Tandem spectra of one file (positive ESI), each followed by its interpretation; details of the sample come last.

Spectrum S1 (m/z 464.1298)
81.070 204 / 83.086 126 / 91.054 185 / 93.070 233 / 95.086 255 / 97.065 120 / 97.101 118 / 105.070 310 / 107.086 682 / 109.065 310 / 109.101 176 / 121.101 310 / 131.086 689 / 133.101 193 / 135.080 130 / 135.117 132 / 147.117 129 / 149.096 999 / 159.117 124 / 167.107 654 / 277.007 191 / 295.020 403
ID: By mass alone: 167.107 C10H15O2+, 159.117 C12H15+, 149.096 C10H13O+, 147.117 C11H15+, 135.117 C10H15+, 135.080 C9H11O+, 133.101 C10H13+, 131.086 C10H11+, 121.101 C9H13+, 109.101 C8H13+, 109.065 C7H9O+, 107.086 C8H11+, 105.070 C8H9+, 97.101 C7H13+, 97.065 C6H9O+, 95.086 C7H11+, 93.070 C7H9+, 91.054 C7H7+, 83.086 C6H11+, 81.070 C6H9+. Formula candidates: C16H28NNaO11P+ (score 0.12, explains 100%). Retention 10.7 min.

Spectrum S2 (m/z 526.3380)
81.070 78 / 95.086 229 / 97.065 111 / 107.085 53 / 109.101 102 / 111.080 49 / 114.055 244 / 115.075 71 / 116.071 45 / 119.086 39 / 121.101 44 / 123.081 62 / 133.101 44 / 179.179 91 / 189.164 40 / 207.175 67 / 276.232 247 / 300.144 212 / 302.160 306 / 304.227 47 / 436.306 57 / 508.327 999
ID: [M+H]+ of C28H47NO8; a weak lead is Tumonoic Acid B, CCCCCCCC=C(C)C(O)C(C)C(=O)N1CCCC1C(=O)OC(C(=O)OC(C)C(=O)O)C(C)CC or something close to it. Class: Peptidomimetics. Confidence 0.52. Retention 10.7 min.
Assigned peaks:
  508.327 C28H46NO7+
  436.306 C25H42NO5+
  304.227 C19H30NO2+
  302.160 C14H24NO6+
  300.144 C14H22NO6+
  276.232 C18H30NO+
  207.175 C14H23O+
  179.179 C13H23+
  133.101 C10H13+
  123.081 C8H11O+
  121.101 C9H13+
  116.071 C5H10NO2+
  115.075 C6H11O2+
  114.055 C5H8NO2+
  111.080 C7H11O+
  109.101 C8H13+
  107.085 C8H11+
  97.065 C6H9O+
  95.086 C7H11+
  81.070 C6H9+
Ranked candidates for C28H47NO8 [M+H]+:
  Tumonoic Acid B, CCCCCCCC=C(C)C(O)C(C)C(=O)N1CCCC1C(=O)OC(C(=O)OC(C)C(=O)O)C(C)CC, p=29%
  other, p=71%

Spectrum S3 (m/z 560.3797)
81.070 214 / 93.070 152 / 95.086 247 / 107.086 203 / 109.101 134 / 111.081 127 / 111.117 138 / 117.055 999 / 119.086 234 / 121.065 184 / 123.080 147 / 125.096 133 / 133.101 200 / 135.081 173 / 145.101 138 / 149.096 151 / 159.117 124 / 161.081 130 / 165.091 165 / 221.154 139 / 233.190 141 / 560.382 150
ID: Ion C29H54NO9+, likely [M+NH4]+ of C29H50O9; structure open. Confidence 0.84. Retention 10.7 min.
Assigned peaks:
  560.382 C29H54NO9+ precursor
  233.190 C16H25O+
  221.154 C14H21O2+
  165.091 C10H13O2+
  161.081 C7H13O4+
  159.117 C12H15+
  149.096 C10H13O+
  145.101 C11H13+
  135.081 C9H11O+
  133.101 C10H13+
  125.096 C8H13O+
  123.080 C8H11O+
  121.065 C8H9O+
  119.086 C9H11+
  117.055 C5H9O3+
  111.117 C8H15+
  111.081 C7H11O+
  109.101 C8H13+
  107.086 C8H11+
  95.086 C7H11+
  93.070 C7H9+
  81.070 C6H9+
Ranked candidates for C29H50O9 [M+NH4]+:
  CCCCCCCCc1ccc(OCCOCCOCCOCCOCCOCCOCC(=O)OC)cc1, p=7%
  CCCCCCCCc1ccc(OCCOCCOCCOCCOCCOCCOCCC(=O)O)cc1, p=4%
  other, p=89%

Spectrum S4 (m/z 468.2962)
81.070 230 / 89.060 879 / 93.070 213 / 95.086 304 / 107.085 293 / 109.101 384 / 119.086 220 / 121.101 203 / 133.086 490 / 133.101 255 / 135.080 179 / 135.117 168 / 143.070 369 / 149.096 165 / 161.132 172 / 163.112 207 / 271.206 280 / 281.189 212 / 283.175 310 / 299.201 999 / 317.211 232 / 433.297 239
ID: Ion C25H42NO7+, likely [M+NH4]+ of C25H38O7; structure open. Confidence 0.96. Retention 10.8 min.
Assigned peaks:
  317.211 C20H29O3+
  283.175 C12H27O7+
  271.206 C19H27O+
  163.112 C11H15O+
  161.132 C12H17+
  149.096 C10H13O+
  143.070 C7H11O3+
  135.117 C10H15+
  135.080 C9H11O+
  133.101 C10H13+
  121.101 C9H13+
  119.086 C9H11+
  109.101 C8H13+
  107.085 C8H11+
  95.086 C7H11+
  93.070 C7H9+
  81.070 C6H9+

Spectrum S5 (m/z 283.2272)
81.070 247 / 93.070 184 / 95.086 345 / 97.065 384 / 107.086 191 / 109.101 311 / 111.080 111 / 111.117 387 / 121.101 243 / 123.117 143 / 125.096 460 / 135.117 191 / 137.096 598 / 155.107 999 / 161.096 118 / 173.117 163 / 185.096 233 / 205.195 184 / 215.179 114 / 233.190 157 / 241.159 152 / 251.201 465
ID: A weak lead: FA 16:2;O methyl ester, C17H30O3, [M+H]+. Confidence 0.79. Retention 10.8 min.
Assigned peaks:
  251.201 C16H27O2+
  233.190 C16H25O+
  215.179 C16H23+
  205.195 C15H25+
  173.117 C9H17O3+
  155.107 C9H15O2+
  137.096 C9H13O+
  135.117 C10H15+
  125.096 C8H13O+
  123.117 C9H15+
  121.101 C9H13+
  111.117 C8H15+
  111.080 C7H11O+
  109.101 C8H13+
  107.086 C8H11+
  97.065 C6H9O+
  95.086 C7H11+
  93.070 C7H9+
  81.070 C6H9+

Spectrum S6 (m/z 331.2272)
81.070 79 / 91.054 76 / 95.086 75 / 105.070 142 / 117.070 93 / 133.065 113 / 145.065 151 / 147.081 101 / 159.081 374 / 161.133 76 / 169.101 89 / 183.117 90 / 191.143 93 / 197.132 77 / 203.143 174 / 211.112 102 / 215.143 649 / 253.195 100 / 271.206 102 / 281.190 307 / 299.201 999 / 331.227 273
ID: [M+H]+ of C21H30O3; a weak lead is CCCCCC=CC=C1C=CC(=O)C1CC=CCCCC(=O)OC or something close to it. Confidence 0.51. Retention 10.8 min.
Assigned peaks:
  331.227 C21H31O3+ precursor
  299.201 C20H27O2+
  281.190 C20H25O+
  271.206 C19H27O+
  253.195 C19H25+
  215.143 C15H19O+
  203.143 C14H19O+
  197.132 C15H17+
  191.143 C13H19O+
  183.117 C14H15+
  169.101 C13H13+
  161.133 C12H17+
  159.081 C11H11O+
  147.081 C10H11O+
  145.065 C10H9O+
  133.065 C9H9O+
  117.070 C9H9+
  105.070 C8H9+
  95.086 C7H11+
  91.054 C7H7+
  81.070 C6H9+
Ranked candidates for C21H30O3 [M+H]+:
  CCCCCC=CC=C1C=CC(=O)C1CC=CCCCC(=O)OC, p=13%
  other, p=87%

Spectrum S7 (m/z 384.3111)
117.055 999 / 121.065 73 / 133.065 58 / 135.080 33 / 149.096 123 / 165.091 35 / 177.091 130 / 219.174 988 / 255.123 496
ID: Tentative composition C22H42NO4+. Another ion of the same compound would help confirm this. Some main peaks are unassigned, so the spectrum may be mixed. Retention 10.8 min.

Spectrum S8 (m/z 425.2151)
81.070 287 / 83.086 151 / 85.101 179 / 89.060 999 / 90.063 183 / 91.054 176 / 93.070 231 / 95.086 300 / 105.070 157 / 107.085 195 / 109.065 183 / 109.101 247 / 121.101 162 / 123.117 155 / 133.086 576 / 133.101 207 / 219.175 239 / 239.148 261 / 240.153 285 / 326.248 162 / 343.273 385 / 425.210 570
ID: By mass alone: 133.101 C10H13+, 133.086 C6H13O3+, 123.117 C9H15+, 121.101 C9H13+, 109.101 C8H13+, 109.065 C7H9O+, 107.085 C8H11+, 105.070 C8H9+, 95.086 C7H11+, 93.070 C7H9+, 91.054 C7H7+, 89.060 C4H9O2+, 85.101 C6H13+, 83.086 C6H11+, 81.070 C6H9+. Retention 10.8 min.

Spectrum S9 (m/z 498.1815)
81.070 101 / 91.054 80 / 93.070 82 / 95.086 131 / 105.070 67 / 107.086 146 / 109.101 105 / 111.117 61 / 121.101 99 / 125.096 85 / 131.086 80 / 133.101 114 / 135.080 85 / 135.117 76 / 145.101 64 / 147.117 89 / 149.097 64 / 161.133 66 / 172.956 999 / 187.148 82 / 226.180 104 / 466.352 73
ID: Tentative composition C25H34Cl2NO5+. Confidence 0.56. Retention 10.9 min.
Assigned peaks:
  226.180 C13H24NO2+
  187.148 C14H19+
  172.956 C7H3Cl2O+
  161.133 C12H17+
  149.097 C10H13O+
  147.117 C11H15+
  145.101 C11H13+
  135.117 C10H15+
  135.080 C9H11O+
  133.101 C10H13+
  131.086 C10H11+
  125.096 C8H13O+
  121.101 C9H13+
  111.117 C8H15+
  109.101 C8H13+
  107.086 C8H11+
  105.070 C8H9+
  95.086 C7H11+
  93.070 C7H9+
  91.054 C7H7+
  81.070 C6H9+

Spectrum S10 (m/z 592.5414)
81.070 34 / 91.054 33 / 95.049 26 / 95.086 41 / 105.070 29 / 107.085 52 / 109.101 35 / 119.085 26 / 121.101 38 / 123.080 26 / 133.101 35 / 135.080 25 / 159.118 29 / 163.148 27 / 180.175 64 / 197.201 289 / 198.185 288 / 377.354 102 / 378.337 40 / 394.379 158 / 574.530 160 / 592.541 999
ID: Tentatively 1,14,27-triazacyclononatriacontane-2,15,28-trione, O=C1CCCCCCCCCCCNC(=O)CCCCCCCCCCCNC(=O)CCCCCCCCCCCN1 (C36H69N3O3, [M+H]+). Confidence 0.51. Retention 10.9 min.
Assigned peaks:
  592.541 C36H70N3O3+ precursor
  574.530 C36H68N3O2+
  394.379 C24H48N3O+
  378.337 C24H44NO2+
  377.354 C24H45N2O+
  198.185 C12H24NO+
  197.201 C12H25N2+
  180.175 C12H22N+
  163.148 C12H19+
  159.118 C12H15+
  135.080 C9H11O+
  133.101 C10H13+
  123.080 C8H11O+
  121.101 C9H13+
  119.085 C9H11+
  109.101 C8H13+
  107.085 C8H11+
  105.070 C8H9+
  95.086 C7H11+
  95.049 C6H7O+
  91.054 C7H7+
  81.070 C6H9+
Ranked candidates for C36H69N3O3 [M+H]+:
  1,14,27-triazacyclononatriacontane-2,15,28-trione, O=C1CCCCCCCCCCCNC(=O)CCCCCCCCCCCNC(=O)CCCCCCCCCCCN1, p=51%
  other, p=49%

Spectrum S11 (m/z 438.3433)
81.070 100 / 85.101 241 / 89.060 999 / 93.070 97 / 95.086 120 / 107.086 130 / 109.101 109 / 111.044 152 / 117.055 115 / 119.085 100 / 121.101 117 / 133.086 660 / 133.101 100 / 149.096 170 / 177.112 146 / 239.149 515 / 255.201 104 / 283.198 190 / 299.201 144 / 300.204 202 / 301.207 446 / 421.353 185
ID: Ion C22H48NO7+, likely [M+NH4]+ of C22H44O7; structure open. This scan alone may not settle the call. Confidence 0.91. Retention 11.0 min.
Assigned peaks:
  239.149 C10H23O6+
  177.112 C8H17O4+
  149.096 C10H13O+
  133.101 C10H13+
  133.086 C6H13O3+
  121.101 C9H13+
  119.085 C9H11+
  117.055 C5H9O3+
  111.044 C6H7O2+
  109.101 C8H13+
  107.086 C8H11+
  95.086 C7H11+
  93.070 C7H9+
  89.060 C4H9O2+
  85.101 C6H13+
  81.070 C6H9+
Ranked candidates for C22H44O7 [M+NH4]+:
  CCCCCCCCCCCOCCOCCOCCOCCOCC(=O)OC (in silico), p=16%
  other, p=84%

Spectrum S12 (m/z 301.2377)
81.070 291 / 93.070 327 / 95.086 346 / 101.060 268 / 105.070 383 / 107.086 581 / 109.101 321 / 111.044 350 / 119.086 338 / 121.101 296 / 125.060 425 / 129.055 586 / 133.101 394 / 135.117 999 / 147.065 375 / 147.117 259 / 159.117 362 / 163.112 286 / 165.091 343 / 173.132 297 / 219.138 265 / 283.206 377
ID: Tentative composition C17H33O4+. Confidence 0.80. Retention 11.1 min.
Assigned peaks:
  165.091 C10H13O2+
  163.112 C11H15O+
  159.117 C12H15+
  147.117 C11H15+
  147.065 C6H11O4+
  135.117 C10H15+
  133.101 C10H13+
  129.055 C6H9O3+
  125.060 C7H9O2+
  121.101 C9H13+
  119.086 C9H11+
  111.044 C6H7O2+
  109.101 C8H13+
  107.086 C8H11+
  105.070 C8H9+
  101.060 C5H9O2+
  95.086 C7H11+
  93.070 C7H9+
  81.070 C6H9+

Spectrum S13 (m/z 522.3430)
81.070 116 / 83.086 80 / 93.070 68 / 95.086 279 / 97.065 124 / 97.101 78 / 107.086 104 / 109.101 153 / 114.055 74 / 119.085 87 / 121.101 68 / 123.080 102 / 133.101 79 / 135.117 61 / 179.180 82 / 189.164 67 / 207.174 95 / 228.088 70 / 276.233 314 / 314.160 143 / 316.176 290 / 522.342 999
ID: [M+H-H2O]+ of C29H49NO8; a weak lead is Methyl tumonoate B, CCCCCCCC=C(C)C(O)C(C)C(=O)N1CCCC1C(=O)OC(C(=O)OC(C)C(=O)OC)C(C)CC or something close to it. Confidence 0.51. Retention 11.1 min.
Assigned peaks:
  522.342 C29H48NO7+ precursor
  316.176 C15H26NO6+
  314.160 C15H24NO6+
  276.233 C18H30NO+
  207.174 C14H23O+
  189.164 C14H21+
  179.180 C13H23+
  135.117 C10H15+
  133.101 C10H13+
  123.080 C8H11O+
  121.101 C9H13+
  119.085 C9H11+
  114.055 C5H8NO2+
  109.101 C8H13+
  107.086 C8H11+
  97.101 C7H13+
  97.065 C6H9O+
  95.086 C7H11+
  93.070 C7H9+
  83.086 C6H11+
  81.070 C6H9+
Ranked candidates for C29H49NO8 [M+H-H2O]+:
  Methyl tumonoate B, CCCCCCCC=C(C)C(O)C(C)C(=O)N1CCCC1C(=O)OC(C(=O)OC(C)C(=O)OC)C(C)CC, p=27%
  other, p=73%

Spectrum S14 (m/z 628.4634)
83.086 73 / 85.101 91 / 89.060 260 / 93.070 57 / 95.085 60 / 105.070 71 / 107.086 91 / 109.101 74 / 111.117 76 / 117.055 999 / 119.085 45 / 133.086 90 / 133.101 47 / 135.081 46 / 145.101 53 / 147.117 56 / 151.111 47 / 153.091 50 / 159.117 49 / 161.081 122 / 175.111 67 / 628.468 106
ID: [M+NH4]+ of C31H62O11; a weak lead is CCCCCCCCCCCCOCCOCCOCCOCCOCCOCCOCCOCCOCC(=O)OC or something close to it. Class: Carboxylic acids and derivatives. Confidence 0.54. Retention 11.1 min.
Assigned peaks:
  628.468 C31H66NO11+ precursor
  175.111 C12H15O+
  161.081 C7H13O4+
  159.117 C12H15+
  153.091 C9H13O2+
  151.111 C10H15O+
  147.117 C11H15+
  145.101 C11H13+
  135.081 C9H11O+
  133.101 C10H13+
  133.086 C6H13O3+
  119.085 C9H11+
  117.055 C5H9O3+
  111.117 C8H15+
  109.101 C8H13+
  107.086 C8H11+
  105.070 C8H9+
  95.085 C7H11+
  93.070 C7H9+
  89.060 C4H9O2+
  85.101 C6H13+
  83.086 C6H11+
Ranked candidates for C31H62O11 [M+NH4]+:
  CCCCCCCCCCCCOCCOCCOCCOCCOCCOCCOCCOCCOCC(=O)OC, p=54%
  CCCCCCCCCCCCOCCOCCOCCOCCOCCOCCOCCOCCOCCC(=O)O, p=4%
  other, p=42%

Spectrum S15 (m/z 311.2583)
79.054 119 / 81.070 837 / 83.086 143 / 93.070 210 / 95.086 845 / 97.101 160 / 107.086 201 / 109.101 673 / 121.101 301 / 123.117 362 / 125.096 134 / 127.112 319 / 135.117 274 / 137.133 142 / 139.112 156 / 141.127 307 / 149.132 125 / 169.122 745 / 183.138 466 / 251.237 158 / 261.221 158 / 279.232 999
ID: Probably FA 18:2;O methyl ester, C19H34O3, as [M+H]+. Confidence 0.80. Retention 11.1 min.
Assigned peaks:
  279.232 C18H31O2+
  261.221 C18H29O+
  251.237 C17H31O+
  183.138 C11H19O2+
  169.122 C10H17O2+
  149.132 C11H17+
  141.127 C9H17O+
  139.112 C9H15O+
  137.133 C10H17+
  135.117 C10H15+
  127.112 C8H15O+
  125.096 C8H13O+
  123.117 C9H15+
  121.101 C9H13+
  109.101 C8H13+
  107.086 C8H11+
  97.101 C7H13+
  95.086 C7H11+
  93.070 C7H9+
  83.086 C6H11+
  81.070 C6H9+
  79.054 C6H7+

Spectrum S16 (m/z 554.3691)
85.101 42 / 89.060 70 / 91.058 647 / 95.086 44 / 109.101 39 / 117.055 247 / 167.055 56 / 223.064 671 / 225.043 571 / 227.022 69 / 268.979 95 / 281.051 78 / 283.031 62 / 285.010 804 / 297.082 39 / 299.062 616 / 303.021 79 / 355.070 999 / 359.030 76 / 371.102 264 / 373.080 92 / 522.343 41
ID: Likely siloxane background ion. Confidence 0.95. Retention 11.2 min.

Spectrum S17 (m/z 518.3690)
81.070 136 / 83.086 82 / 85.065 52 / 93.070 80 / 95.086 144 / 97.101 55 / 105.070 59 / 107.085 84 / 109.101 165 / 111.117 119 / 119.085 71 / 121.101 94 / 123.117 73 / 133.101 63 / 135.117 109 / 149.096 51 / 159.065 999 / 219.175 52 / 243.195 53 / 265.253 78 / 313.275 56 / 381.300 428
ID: Tentative composition C27H52NO8+. Confidence 0.57. Retention 11.4 min.
Assigned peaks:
  381.300 C23H41O4+
  313.275 C19H37O3+
  265.253 C18H33O+
  243.195 C14H27O3+
  219.175 C15H23O+
  159.065 C7H11O4+
  149.096 C10H13O+
  135.117 C10H15+
  133.101 C10H13+
  123.117 C9H15+
  121.101 C9H13+
  119.085 C9H11+
  111.117 C8H15+
  109.101 C8H13+
  107.085 C8H11+
  105.070 C8H9+
  97.101 C7H13+
  95.086 C7H11+
  93.070 C7H9+
  85.065 C5H9O+
  83.086 C6H11+
  81.070 C6H9+
Ranked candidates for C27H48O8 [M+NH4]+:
  2,3-diacetyloxypropyl 12-acetyloxyoctadecanoate, CCCCCCC(CCCCCCCCCCC(=O)OCC(COC(C)=O)OC(C)=O)OC(C)=O, p=13%
  2,3-diacetyloxypropyl 9-acetyloxyoctadecanoate, CCCCCCCCCC(CCCCCCCC(=O)OCC(COC(C)=O)OC(C)=O)OC(C)=O, p=7%
  1,3-diacetyloxypropan-2-yl 10-acetyloxyoctadecanoate, CCCCCCCCC(CCCCCCCCC(=O)OC(COC(C)=O)COC(C)=O)OC(C)=O, p=5%
  2,3-diacetyloxypropyl 10-acetyloxyoctadecanoate, CCCCCCCCC(CCCCCCCCC(=O)OCC(COC(C)=O)OC(C)=O)OC(C)=O, p=4%
  1,3-diacetyloxypropan-2-yl 9-acetyloxyoctadecanoate, CCCCCCCCCC(CCCCCCCC(=O)OC(COC(C)=O)COC(C)=O)OC(C)=O, p=3%
  other, p=68%

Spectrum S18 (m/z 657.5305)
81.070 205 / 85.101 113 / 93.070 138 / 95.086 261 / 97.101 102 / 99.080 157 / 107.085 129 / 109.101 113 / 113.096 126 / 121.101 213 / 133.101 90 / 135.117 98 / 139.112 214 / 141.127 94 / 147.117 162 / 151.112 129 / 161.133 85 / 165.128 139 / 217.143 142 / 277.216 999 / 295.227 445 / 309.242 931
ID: Tentative composition C38H73O8+. Confidence 0.57. Retention 11.5 min.
Assigned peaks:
  309.242 C19H33O3+
  295.227 C18H31O3+
  277.216 C18H29O2+
  217.143 C11H21O4+
  165.128 C11H17O+
  161.133 C12H17+
  151.112 C10H15O+
  147.117 C11H15+
  141.127 C9H17O+
  139.112 C9H15O+
  135.117 C10H15+
  133.101 C10H13+
  121.101 C9H13+
  113.096 C7H13O+
  109.101 C8H13+
  107.085 C8H11+
  99.080 C6H11O+
  97.101 C7H13+
  95.086 C7H11+
  93.070 C7H9+
  85.101 C6H13+
  81.070 C6H9+

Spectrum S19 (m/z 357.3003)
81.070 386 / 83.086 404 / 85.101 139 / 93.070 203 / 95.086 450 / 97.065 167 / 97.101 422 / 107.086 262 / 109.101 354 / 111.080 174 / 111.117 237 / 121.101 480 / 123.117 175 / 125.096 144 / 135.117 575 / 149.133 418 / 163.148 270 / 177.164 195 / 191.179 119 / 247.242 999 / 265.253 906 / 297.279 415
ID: Ion C21H41O4+, likely [M+H]+ of C21H40O4; structure open. Class: Glycerolipids. Confidence 0.95. Retention 11.6 min.
Assigned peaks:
  297.279 C19H37O2+
  265.253 C18H33O+
  247.242 C18H31+
  191.179 C14H23+
  177.164 C13H21+
  163.148 C12H19+
  149.133 C11H17+
  135.117 C10H15+
  125.096 C8H13O+
  123.117 C9H15+
  121.101 C9H13+
  111.117 C8H15+
  111.080 C7H11O+
  109.101 C8H13+
  107.086 C8H11+
  97.101 C7H13+
  97.065 C6H9O+
  95.086 C7H11+
  93.070 C7H9+
  85.101 C6H13+
  83.086 C6H11+
  81.070 C6H9+

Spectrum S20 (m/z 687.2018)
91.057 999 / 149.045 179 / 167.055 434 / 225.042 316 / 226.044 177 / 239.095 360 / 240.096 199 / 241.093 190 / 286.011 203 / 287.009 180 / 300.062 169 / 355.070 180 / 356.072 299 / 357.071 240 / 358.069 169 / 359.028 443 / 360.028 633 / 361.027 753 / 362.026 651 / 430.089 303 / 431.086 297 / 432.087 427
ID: By mass alone: 149.045 C5H9O5+. Retention 11.7 min.

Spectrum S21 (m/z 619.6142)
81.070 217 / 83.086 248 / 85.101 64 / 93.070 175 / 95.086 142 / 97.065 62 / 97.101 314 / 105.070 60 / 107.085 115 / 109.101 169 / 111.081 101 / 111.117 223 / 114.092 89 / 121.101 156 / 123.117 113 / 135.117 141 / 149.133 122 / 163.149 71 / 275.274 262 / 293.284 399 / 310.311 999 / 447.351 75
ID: Tentative composition C40H79N2O2+. Confidence 0.80. Retention 11.8 min.
Assigned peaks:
  310.311 C20H40NO+
  293.284 C20H37O+
  275.274 C20H35+
  163.149 C12H19+
  149.133 C11H17+
  135.117 C10H15+
  123.117 C9H15+
  121.101 C9H13+
  114.092 C6H12NO+
  111.117 C8H15+
  111.081 C7H11O+
  109.101 C8H13+
  107.085 C8H11+
  105.070 C8H9+
  97.101 C7H13+
  97.065 C6H9O+
  95.086 C7H11+
  93.070 C7H9+
  85.101 C6H13+
  83.086 C6H11+
  81.070 C6H9+

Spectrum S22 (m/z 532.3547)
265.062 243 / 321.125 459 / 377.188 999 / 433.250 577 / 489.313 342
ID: Formula candidates: C31H51NO4P+ (score 0.12, explains 97%). Retention 12.0 min.

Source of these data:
Source given for the study: environmental samples
MS platform: Q Exactive
Preparation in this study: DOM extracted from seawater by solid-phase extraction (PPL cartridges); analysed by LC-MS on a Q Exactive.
Setting: coral reef
Method: Q Exactive LC-MS
Extract: solid-phase extraction (PPL)
Material: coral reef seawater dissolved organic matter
Dataset: DOM - Curacao Coral Reef
